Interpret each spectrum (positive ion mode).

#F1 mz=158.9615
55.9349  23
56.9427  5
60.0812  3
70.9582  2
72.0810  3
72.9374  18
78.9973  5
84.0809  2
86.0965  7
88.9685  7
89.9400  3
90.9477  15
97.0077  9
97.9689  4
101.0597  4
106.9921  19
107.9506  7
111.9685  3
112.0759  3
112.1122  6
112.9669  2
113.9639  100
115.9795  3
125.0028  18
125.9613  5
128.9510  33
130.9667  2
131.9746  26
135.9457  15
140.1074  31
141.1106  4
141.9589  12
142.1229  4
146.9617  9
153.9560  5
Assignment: Reads as inorganic or metal-containing ion. Elutes at 76 s.

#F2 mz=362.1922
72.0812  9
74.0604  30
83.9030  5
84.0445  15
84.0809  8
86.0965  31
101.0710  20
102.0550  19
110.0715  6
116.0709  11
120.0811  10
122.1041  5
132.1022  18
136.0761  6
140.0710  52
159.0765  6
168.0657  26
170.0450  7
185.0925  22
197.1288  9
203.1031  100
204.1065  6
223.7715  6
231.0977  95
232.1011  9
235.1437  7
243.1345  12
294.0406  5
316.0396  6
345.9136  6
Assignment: [M+H]+ of C15H27N3O7; a weak lead is Thr-Glu-Ile, CCC(C)C(NC(=O)C(CCC(=O)O)NC(=O)C(N)C(C)O)C(=O)O or something close to it. Class: Polypeptides. Elutes at 77 s.
Assigned peaks: m/z 72.0812 C4H10N+; m/z 74.0604 C3H8NO+; m/z 84.0445 C4H6NO+; m/z 84.0809 C5H10N+; m/z 86.0965 C5H12N+; m/z 101.0710 C4H9N2O+; m/z 102.0550 C4H8NO2+; m/z 110.0715 C5H8N3+; m/z 116.0709 C5H10NO2+; m/z 120.0811 C8H10N+; m/z 132.1022 C6H14NO2+; m/z 136.0761 C8H10NO+; m/z 140.0710 C7H10NO2+; m/z 159.0765 C6H11N2O3+; m/z 168.0657 C8H10NO3+; m/z 170.0450 C7H8NO4+; m/z 185.0925 C8H13N2O3+; m/z 197.1288 C10H17N2O2+; m/z 203.1031 C8H15N2O4+; m/z 231.0977 C9H15N2O5+; m/z 235.1437 C13H19N2O2+; m/z 243.1345 C11H19N2O4+
Ranked candidates for C15H27N3O7 [M+H]+: Thr-Glu-Leu, CC(C)CC(NC(=O)C(CCC(=O)O)NC(=O)C(N)C(C)O)C(=O)O: 0.25; Thr-Glu-Ile, CCC(C)C(NC(=O)C(CCC(=O)O)NC(=O)C(N)C(C)O)C(=O)O: 0.09; not listed: 0.66

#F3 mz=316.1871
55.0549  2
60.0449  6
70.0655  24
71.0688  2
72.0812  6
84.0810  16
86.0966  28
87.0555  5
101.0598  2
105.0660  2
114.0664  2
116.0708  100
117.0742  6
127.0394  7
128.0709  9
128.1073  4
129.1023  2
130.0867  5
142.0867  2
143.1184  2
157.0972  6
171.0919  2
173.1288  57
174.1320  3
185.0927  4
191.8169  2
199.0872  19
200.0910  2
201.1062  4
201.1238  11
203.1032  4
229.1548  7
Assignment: [M+H]+ of C14H25N3O5; a weak lead is Ser-Leu-Pro, CC(C)CC(NC(=O)C(N)CO)C(=O)N1CCCC1C(=O)O or something close to it. Class: Carboxylic acids and derivatives. Elutes at 77 s.
Assigned peaks: m/z 60.0449 C2H6NO+; m/z 70.0655 C4H8N+; m/z 72.0812 C4H10N+; m/z 84.0810 C5H10N+; m/z 86.0966 C5H12N+; m/z 87.0555 C3H7N2O+; m/z 116.0708 C5H10NO2+; m/z 127.0394 C6H7O3+; m/z 128.0709 C6H10NO2+; m/z 130.0867 C6H12NO2+; m/z 157.0972 C7H13N2O2+; m/z 173.1288 C8H17N2O2+; m/z 185.0927 C8H13N2O3+; m/z 199.0872 C12H11N2O+; m/z 201.1238 C9H17N2O3+; m/z 203.1032 C8H15N2O4+; m/z 229.1548 C11H21N2O3+ loss of C3H5NO2
Ranked candidates for C14H25N3O5 [M+H]+: Ser-Leu-Pro, CC(C)CC(NC(=O)C(N)CO)C(=O)N1CCCC1C(=O)O: 0.08; Ser-Ile-Pro, CCC(C)C(NC(=O)C(N)CO)C(=O)N1CCCC1C(=O)O: 0.04; not listed: 0.88

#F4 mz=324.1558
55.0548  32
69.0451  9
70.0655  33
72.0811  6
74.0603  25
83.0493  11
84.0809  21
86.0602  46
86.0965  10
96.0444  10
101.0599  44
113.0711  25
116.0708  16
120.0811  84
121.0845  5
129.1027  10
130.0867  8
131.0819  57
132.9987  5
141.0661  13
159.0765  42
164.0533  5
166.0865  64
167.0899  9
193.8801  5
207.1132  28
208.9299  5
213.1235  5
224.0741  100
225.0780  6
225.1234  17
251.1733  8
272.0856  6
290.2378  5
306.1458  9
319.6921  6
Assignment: Composition C15H22N3O5+; not identified further. Elutes at 79 s.
Assigned peaks: m/z 55.0548 C4H7+; m/z 69.0451 C3H5N2+; m/z 70.0655 C4H8N+; m/z 72.0811 C4H10N+; m/z 74.0603 C3H8NO+; m/z 83.0493 C5H7O+; m/z 84.0809 C5H10N+; m/z 86.0602 C4H8NO+; m/z 86.0965 C5H12N+; m/z 96.0444 C5H6NO+; m/z 101.0599 C5H9O2+; m/z 113.0711 C5H9N2O+; m/z 116.0708 C5H10NO2+; m/z 120.0811 C8H10N+; m/z 129.1027 C6H13N2O+; m/z 130.0867 C6H12NO2+; m/z 131.0819 C5H11N2O2+; m/z 141.0661 C6H9N2O2+; m/z 159.0765 C6H11N2O3+; m/z 166.0865 C9H12NO2+; m/z 207.1132 C11H15N2O2+; m/z 213.1235 C10H17N2O3+; m/z 225.1234 C11H17N2O3+ loss of C4H5NO2; m/z 306.1458 C15H20N3O4+ loss of H2O

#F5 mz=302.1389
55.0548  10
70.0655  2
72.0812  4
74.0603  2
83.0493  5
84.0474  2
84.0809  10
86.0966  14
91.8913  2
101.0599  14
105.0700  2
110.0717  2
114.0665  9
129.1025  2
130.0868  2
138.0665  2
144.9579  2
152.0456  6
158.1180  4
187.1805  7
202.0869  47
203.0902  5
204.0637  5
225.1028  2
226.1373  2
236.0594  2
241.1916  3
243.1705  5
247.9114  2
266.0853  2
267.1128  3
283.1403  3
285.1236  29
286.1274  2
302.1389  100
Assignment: Ion formula probably C17H20NO4+. This spectrum alone may not be enough to confirm it. Elutes at 79 s.
Assigned peaks: m/z 55.0548 C4H7+; m/z 72.0812 C4H10N+; m/z 83.0493 C5H7O+; m/z 84.0809 C5H10N+; m/z 86.0966 C5H12N+; m/z 101.0599 C5H9O2+; m/z 105.0700 C8H9+; m/z 202.0869 C12H12NO2+; m/z 302.1389 C17H20NO4+ precursor
Ranked candidates for C17H19NO4 [M+H]+: CC(=O)C(=Cc1ccc2c(c1)OCO2)C(=O)N1CCCCC1 (in silico): 0.11; not listed: 0.89

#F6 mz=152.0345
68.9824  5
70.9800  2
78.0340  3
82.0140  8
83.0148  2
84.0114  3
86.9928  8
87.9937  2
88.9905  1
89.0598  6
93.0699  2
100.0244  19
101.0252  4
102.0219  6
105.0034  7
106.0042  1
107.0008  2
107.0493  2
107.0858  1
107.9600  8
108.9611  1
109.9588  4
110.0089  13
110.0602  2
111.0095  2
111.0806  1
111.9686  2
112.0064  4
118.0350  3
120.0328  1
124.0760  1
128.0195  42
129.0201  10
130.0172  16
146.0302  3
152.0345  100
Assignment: Ion formula probably C7H6NO3+. May be an in-source fragment. Elutes at 81 s.

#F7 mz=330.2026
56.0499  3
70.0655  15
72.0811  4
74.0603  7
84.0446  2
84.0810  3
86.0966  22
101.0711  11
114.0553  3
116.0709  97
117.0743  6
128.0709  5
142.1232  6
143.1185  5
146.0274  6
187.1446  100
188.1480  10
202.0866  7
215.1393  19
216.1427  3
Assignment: Likely formula C15H27N3O5 ([M+H]+, ion C15H28N3O5+). Class: Carboxylic acids and derivatives. Elutes at 81 s.
Assigned peaks: m/z 70.0655 C4H8N+; m/z 72.0811 C4H10N+; m/z 74.0603 C3H8NO+; m/z 86.0966 C5H12N+; m/z 101.0711 C4H9N2O+; m/z 116.0709 C5H10NO2+; m/z 128.0709 C6H10NO2+; m/z 142.1232 C8H16NO+; m/z 143.1185 C7H15N2O+; m/z 187.1446 C9H19N2O2+; m/z 202.0866 C12H12NO2+; m/z 215.1393 C10H19N2O3+
Ranked candidates for C15H27N3O5 [M+H]+: Thr-Ile-Pro, CCC(C)C(NC(=O)C(N)C(C)O)C(=O)N1CCCC1C(=O)O: 0.17; Thr-Leu-Pro, CC(C)CC(NC(=O)C(N)C(C)O)C(=O)N1CCCC1C(=O)O: 0.09; not listed: 0.74

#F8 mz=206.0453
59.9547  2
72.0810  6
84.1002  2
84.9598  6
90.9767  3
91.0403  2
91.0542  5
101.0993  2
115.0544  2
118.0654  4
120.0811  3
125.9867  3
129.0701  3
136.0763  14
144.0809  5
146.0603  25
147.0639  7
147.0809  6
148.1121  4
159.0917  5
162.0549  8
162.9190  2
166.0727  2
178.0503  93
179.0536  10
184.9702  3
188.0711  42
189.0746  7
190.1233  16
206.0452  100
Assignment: Likely xanthurenic acid, O=C(O)c1cc(O)c2cccc(O)c2n1 (C10H7NO4, [M+H]+). Class: Quinolines and derivatives. Elutes at 81 s.
Assigned peaks: m/z 91.0542 C7H7+; m/z 162.0549 C9H8NO2+ loss of CO2; m/z 178.0503 C9H8NO3+ loss of CO; m/z 206.0452 C10H8NO4+ precursor
Ranked candidates for C10H7NO4 [M+H]+: xanthurenic acid, O=C(O)c1cc(O)c2cccc(O)c2n1: 0.72; not listed: 0.28

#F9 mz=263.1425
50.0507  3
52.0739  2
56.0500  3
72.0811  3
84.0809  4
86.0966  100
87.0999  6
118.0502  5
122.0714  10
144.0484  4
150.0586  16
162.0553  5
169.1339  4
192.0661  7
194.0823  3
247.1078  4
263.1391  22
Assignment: [M+H]+ of C11H22N2O3S; probably Leu-met, CSCCC(NC(=O)C(N)CC(C)C)C(=O)O or a near isomer. Class: Carboxylic acids and derivatives. Elutes at 82 s.
Assigned peaks: m/z 86.0966 C5H12N+; m/z 118.0502 C4H8NO3+; m/z 150.0586 C5H12NO2S+
Ranked candidates for C11H22N2O3S [M+H]+: Leu-met, CSCCC(NC(=O)C(N)CC(C)C)C(=O)O: 0.42; H-Ile-Met-OH, CCC(C)C(N)C(=O)NC(CCSC)C(=O)O: 0.08; not listed: 0.50

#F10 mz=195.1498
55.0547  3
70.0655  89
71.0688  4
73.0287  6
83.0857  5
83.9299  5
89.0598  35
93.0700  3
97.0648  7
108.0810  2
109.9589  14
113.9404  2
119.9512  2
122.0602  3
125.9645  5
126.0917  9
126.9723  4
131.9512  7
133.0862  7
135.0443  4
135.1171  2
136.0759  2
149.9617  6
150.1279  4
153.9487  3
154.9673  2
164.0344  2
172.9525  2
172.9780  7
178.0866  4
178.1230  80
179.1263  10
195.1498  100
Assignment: Ion formula probably C11H19N2O+. This spectrum alone may not be enough to confirm it. Elutes at 82 s.
Assigned peaks: m/z 70.0655 C4H8N+; m/z 83.0857 C6H11+; m/z 97.0648 C6H9O+ loss of C5H10N2; m/z 126.0917 C7H12NO+ loss of C4H7N; m/z 150.1279 C10H16N+ loss of CH3NO; m/z 178.1230 C11H16NO+ loss of NH3; m/z 195.1498 C11H19N2O+ precursor

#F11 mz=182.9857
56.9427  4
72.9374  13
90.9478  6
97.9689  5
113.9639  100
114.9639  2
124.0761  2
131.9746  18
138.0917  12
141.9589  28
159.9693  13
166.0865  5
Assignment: Reads as inorganic or metal-containing ion. Elutes at 82 s.

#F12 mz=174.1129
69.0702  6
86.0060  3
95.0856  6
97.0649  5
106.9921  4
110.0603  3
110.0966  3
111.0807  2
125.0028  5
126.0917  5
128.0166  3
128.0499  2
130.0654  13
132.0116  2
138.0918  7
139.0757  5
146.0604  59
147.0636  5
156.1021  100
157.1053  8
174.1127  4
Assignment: Ion formula probably C8H16NO3+. Elutes at 83 s.
Assigned peaks: m/z 69.0702 C5H9+; m/z 95.0856 C7H11+ loss of CH5NO3; m/z 97.0649 C6H9O+ loss of C2H7NO2; m/z 126.0917 C7H12NO+ loss of CH4O2; m/z 138.0918 C8H12NO+ loss of 2 H2O; m/z 139.0757 C8H11O2+ loss of H2O + NH3; m/z 156.1021 C8H14NO2+ loss of H2O; m/z 174.1127 C8H16NO3+ precursor

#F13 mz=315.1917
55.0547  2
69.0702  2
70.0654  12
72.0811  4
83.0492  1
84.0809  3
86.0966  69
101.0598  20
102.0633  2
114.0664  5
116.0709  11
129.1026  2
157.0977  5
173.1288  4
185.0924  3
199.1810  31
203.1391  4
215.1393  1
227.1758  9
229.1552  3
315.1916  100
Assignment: Ion formula probably C15H27N2O5+. This ion alone may not settle the call. Elutes at 83 s.
Assigned peaks: m/z 70.0654 C4H8N+; m/z 72.0811 C4H10N+; m/z 84.0809 C5H10N+; m/z 86.0966 C5H12N+; m/z 101.0598 C5H9O2+; m/z 116.0709 C5H10NO2+; m/z 157.0977 C7H13N2O2+; m/z 173.1288 C8H17N2O2+; m/z 185.0924 C8H13N2O3+; m/z 199.1810 C11H23N2O+; m/z 203.1391 C9H19N2O3+; m/z 227.1758 C12H23N2O2+ loss of C3H4O3; m/z 229.1552 C11H21N2O3+ loss of C4H6O2; m/z 315.1916 C15H27N2O5+ precursor

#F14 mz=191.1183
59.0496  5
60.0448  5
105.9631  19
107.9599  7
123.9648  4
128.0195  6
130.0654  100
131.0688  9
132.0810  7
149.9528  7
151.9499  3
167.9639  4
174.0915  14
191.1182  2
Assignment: Likely Tryptophanol, NC(CO)Cc1c[nH]c2ccccc12 (C11H14N2O, [M+H]+). Class: Indoles and derivatives. Elutes at 83 s.
Assigned peaks: m/z 59.0496 C3H7O+; m/z 60.0448 C2H6NO+; m/z 130.0654 C9H8N+ indolylmethyl (quinolinium); m/z 132.0810 C9H10N+ loss of C2H5NO; m/z 174.0915 C11H12NO+ loss of NH3; m/z 191.1182 C11H15N2O+ precursor
Ranked candidates for C11H14N2O [M+H]+: Tryptophanol, NC(CO)Cc1c[nH]c2ccccc12: 0.71; not listed: 0.29

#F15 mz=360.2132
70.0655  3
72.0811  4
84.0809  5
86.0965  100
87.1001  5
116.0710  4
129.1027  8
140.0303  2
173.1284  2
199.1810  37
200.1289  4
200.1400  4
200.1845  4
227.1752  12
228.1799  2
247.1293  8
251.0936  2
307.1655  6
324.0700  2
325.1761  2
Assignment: Likely formula C16H29N3O6 ([M+H]+, ion C16H30N3O6+). Elutes at 84 s.
Assigned peaks: m/z 84.0809 C5H10N+; m/z 86.0965 C5H12N+; m/z 116.0710 C5H10NO2+; m/z 129.1027 C6H13N2O+; m/z 199.1810 C11H23N2O+; m/z 200.1400 C9H18N3O2+; m/z 227.1752 C12H23N2O2+; m/z 247.1293 C10H19N2O5+; m/z 307.1655 C16H23N2O4+ loss of 2 H2O + NH3
Ranked candidates for C16H29N3O6 [M+H]+: Ile-Ile-Asp, CCC(C)C(N)C(=O)NC(C(=O)NC(CC(=O)O)C(=O)O)C(C)CC: 0.11; Ile-Leu-Asp, CCC(C)C(N)C(=O)NC(CC(C)C)C(=O)NC(CC(=O)O)C(=O)O: 0.09; Leu-Ile-Asp, CCC(C)C(NC(=O)C(N)CC(C)C)C(=O)NC(CC(=O)O)C(=O)O: 0.08; Leu-Leu-Asp, CC(C)CC(N)C(=O)NC(CC(C)C)C(=O)NC(CC(=O)O)C(=O)O: 0.06; not listed: 0.66

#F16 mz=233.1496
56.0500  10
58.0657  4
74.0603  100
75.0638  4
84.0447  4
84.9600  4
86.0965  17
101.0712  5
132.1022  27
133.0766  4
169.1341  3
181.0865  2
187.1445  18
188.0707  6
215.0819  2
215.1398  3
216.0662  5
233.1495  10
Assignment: Likely formula C10H20N2O4 ([M+H]+, ion C10H21N2O4+). Class: Carboxylic acids and derivatives. Elutes at 85 s.
Assigned peaks: m/z 56.0500 C3H6N+; m/z 74.0603 C3H8NO+; m/z 86.0965 C5H12N+; m/z 101.0712 C4H9N2O+; m/z 132.1022 C6H14NO2+; m/z 133.0766 C8H9N2+; m/z 187.1445 C9H19N2O2+ loss of CH2O2; m/z 233.1495 C10H21N2O4+ precursor
Ranked candidates for C10H20N2O4 [M+H]+: Threonylleucine, CC(C)CC(NC(=O)C(N)C(C)O)C(=O)O: 0.30; Thr-Ile, CCC(C)C(NC(=O)C(N)C(C)O)C(=O)O: 0.10; not listed: 0.60

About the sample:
Species: Homo sapiens
MS platform: Q Exactive
Study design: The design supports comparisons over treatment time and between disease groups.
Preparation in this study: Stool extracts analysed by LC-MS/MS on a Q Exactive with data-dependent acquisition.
This injection: time: week 14; material: feces; clinical group: ulcerative colitis
Title: Untargeted Metabolomics Samples UCSD
